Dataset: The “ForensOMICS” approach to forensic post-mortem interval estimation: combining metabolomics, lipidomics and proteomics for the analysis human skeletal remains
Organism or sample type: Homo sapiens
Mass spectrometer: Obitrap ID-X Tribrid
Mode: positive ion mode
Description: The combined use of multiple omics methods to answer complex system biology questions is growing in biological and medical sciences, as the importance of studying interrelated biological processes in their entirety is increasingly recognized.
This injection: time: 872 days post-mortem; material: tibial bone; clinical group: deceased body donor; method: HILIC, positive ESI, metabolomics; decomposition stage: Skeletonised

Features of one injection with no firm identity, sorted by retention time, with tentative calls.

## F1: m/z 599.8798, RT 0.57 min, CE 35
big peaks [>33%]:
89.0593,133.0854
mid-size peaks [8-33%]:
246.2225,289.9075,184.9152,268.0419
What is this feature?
No annotation. The spectrum may be mixed.

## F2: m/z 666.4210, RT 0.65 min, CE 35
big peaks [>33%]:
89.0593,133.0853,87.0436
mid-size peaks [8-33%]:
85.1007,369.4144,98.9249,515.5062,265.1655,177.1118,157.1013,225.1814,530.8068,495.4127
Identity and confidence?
No annotation. The spectrum may be mixed.

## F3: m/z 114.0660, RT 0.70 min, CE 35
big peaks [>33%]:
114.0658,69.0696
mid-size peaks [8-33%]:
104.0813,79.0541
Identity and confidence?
Tentative composition C4H8N3O+. A better scan would help confirm this.

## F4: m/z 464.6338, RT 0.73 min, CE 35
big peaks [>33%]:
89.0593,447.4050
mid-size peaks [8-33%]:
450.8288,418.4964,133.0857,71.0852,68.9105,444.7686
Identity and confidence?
Unassigned. The spectrum may be mixed.

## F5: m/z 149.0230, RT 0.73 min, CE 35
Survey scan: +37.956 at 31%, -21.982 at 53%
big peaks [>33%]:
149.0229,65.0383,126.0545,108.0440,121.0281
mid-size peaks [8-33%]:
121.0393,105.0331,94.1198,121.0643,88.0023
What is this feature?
Composition C8H5O3+; not identified further. Possibly formed in the source.

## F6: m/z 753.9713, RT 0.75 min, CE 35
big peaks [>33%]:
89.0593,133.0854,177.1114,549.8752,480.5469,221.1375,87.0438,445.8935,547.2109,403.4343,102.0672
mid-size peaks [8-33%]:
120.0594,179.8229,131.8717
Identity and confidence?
Unassigned. The spectrum may be mixed.

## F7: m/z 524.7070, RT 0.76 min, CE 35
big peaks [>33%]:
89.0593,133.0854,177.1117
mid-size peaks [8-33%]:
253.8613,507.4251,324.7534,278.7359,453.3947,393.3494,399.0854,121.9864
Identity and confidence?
Unassigned. The spectrum may be mixed.

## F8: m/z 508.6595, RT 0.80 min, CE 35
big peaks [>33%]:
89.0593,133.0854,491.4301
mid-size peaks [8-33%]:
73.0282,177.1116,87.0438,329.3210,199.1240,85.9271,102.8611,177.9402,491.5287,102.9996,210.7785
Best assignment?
Not annotated. The spectrum may be mixed.

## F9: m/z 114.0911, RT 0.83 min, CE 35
big peaks [>33%]:
114.0909 [C6H12NO+ precursor]
mid-size peaks [8-33%]:
79.0540 [C6H7+ (H2O + NH3 lost)],55.0539 [C4H7+ (C2H5NO lost)],96.0805 [C6H10N+ (H2O lost)],84.0125
Which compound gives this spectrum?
Composition C6H12NO+; not identified further. The spectrum may be mixed.
Candidates, with the chance of each: Leucine, CC(C)CC(N)C(=O)O as [M+H-H2O]+ 30% | Cyclohexanone oxime, ON=C1CCCCC1 as [M+H]+ 7% | none of these 63%

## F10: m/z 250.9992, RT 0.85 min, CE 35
big peaks [>33%]:
98.9837,173.4607,59.0489 [C3H7O+ (C3H7Cl2O3P lost)]
mid-size peaks [8-33%]:
181.5150,75.4829,147.3278,171.0853,108.3916
Best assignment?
[M+H]+ of C6H13Cl2O4P; best candidate, uncertain: Bis-(1-chloro-2-propyl) phosphate, CC(CCl)OP(=O)(O)OC(C)CCl. A better scan would help confirm this. The spectrum may be mixed.
Candidates for C6H13Cl2O4P [M+H]+, with the chance of each: Bis-(1-chloro-2-propyl) phosphate, CC(CCl)OP(=O)(O)OC(C)CCl 65% | none of these 35%

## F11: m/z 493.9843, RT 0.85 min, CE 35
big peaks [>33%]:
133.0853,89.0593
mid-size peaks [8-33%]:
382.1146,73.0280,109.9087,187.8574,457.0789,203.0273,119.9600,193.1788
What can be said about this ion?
No confident match or formula. The spectrum may be mixed.

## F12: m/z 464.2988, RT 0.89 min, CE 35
big peaks [>33%]:
89.0593,133.0856
mid-size peaks [8-33%]:
447.4023,406.0204,73.0280 [C3H5O2+],309.1566 [C16H23NO5+•],177.1122,109.8590,159.9090,186.9536,168.0023,259.9604
Annotation?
Composition C26H42NO6+; not identified further. A better scan would help confirm this. The spectrum may be mixed.

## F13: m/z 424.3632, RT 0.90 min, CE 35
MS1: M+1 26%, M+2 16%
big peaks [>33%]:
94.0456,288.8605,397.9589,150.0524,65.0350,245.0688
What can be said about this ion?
Tentative composition C22H50NO6+. A better scan would help confirm this. Much of the strong signal is not assigned to this ion.

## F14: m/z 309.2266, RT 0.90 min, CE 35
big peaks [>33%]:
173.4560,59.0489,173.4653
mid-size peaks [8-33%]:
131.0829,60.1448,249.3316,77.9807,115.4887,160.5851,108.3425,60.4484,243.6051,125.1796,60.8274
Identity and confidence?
Tentative composition C15H33O6+. Much of the strong signal is not assigned to this ion.

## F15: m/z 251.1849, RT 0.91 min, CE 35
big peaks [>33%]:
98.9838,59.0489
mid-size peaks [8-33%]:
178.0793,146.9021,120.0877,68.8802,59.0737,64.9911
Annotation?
Tentative composition C12H27O5+. A better scan would help confirm this. Much of the strong signal is not assigned to this ion. The spectrum may be mixed.

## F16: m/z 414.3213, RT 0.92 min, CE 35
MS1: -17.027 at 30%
big peaks [>33%]:
271.1530 [C14H23O5+ (C9H21N lost)],121.0643 [C8H9O+],138.0946,302.3224,347.9115,89.0595
Identity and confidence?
Tentative composition C23H44NO5+.

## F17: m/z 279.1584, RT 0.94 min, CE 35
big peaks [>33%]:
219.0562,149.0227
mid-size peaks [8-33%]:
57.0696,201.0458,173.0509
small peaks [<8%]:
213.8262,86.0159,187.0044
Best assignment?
Composition C16H23O4+; not identified further. The spectrum may be mixed.

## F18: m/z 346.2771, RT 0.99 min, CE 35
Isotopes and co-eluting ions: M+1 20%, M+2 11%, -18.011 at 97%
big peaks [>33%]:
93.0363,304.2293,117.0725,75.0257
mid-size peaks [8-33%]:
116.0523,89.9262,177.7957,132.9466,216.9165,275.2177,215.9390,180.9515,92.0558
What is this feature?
Precursor loses C3H6 to 304.2293. Formula candidates: C19H40NO2S+ (score 0.32, explains 57%).

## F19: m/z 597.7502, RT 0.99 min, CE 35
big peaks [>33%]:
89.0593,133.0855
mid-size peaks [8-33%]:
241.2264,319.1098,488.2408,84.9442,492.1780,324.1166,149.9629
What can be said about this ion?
No annotation. The spectrum may be mixed.

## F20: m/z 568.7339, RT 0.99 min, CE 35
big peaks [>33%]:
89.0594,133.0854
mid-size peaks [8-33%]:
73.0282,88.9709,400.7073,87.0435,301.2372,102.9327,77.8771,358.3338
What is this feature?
No annotation. The spectrum may be mixed.

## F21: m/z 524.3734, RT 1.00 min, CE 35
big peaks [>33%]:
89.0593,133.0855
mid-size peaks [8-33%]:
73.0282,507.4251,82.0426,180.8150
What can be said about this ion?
No confident match or formula. The spectrum may be mixed.

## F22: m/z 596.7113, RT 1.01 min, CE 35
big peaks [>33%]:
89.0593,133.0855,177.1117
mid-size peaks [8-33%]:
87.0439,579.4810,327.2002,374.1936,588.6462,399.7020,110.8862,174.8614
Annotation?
Unassigned. The spectrum may be mixed.

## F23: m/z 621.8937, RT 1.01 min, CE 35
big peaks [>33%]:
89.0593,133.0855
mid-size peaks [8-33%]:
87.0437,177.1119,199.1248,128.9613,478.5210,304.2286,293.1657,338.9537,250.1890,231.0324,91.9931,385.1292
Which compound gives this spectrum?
Not annotated. The spectrum may be mixed.

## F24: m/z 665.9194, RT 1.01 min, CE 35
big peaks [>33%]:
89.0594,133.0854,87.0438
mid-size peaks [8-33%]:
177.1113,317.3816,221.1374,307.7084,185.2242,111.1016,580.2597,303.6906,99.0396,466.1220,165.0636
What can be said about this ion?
Not annotated. The spectrum may be mixed.

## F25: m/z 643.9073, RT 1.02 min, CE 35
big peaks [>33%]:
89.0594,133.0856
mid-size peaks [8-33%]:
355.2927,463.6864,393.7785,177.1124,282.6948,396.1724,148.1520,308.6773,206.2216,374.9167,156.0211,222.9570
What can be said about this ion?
Unknown. The spectrum may be mixed.

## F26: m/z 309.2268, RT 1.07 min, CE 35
big peaks [>33%]:
59.0489 [C3H7O+]
mid-size peaks [8-33%]:
105.9516,183.0213,66.0866,252.2411
What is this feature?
[M+H]+ of C15H32O6; best candidate, uncertain: PPG (5), CC(O)COC(C)COC(C)COC(C)COC(C)CO. A better scan would help confirm this.
Candidates for C15H32O6 [M+H]+, with the chance of each: PPG (5), CC(O)COC(C)COC(C)COC(C)COC(C)CO 63% | none of these 37%

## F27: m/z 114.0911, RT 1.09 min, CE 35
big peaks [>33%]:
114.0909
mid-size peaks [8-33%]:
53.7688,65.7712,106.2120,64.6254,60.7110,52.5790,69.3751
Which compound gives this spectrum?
Composition C6H12NO+; not identified further. A better scan would help confirm this. The spectrum may be mixed.

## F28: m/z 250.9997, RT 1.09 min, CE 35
big peaks [>33%]:
98.9837,59.0489 [C3H7O+ (C3H7Cl2O3P lost)],173.4607
mid-size peaks [8-33%]:
92.3820,223.2994,56.8338,97.7341,126.4453,120.4078
Annotation?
Ion C6H14Cl2O4P+, likely [M+H]+ of C6H13Cl2O4P; structure open. The spectrum may be mixed.
Candidates for C6H13Cl2O4P [M+H]+, with the chance of each: Bis-(1-chloro-2-propyl) phosphate, CC(CCl)OP(=O)(O)OC(C)CCl 41% | none of these 59%

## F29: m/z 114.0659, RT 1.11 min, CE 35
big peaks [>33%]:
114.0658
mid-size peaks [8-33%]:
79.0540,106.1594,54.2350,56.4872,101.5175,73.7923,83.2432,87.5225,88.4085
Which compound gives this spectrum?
Tentative composition C4H8N3O+. A better scan would help confirm this.
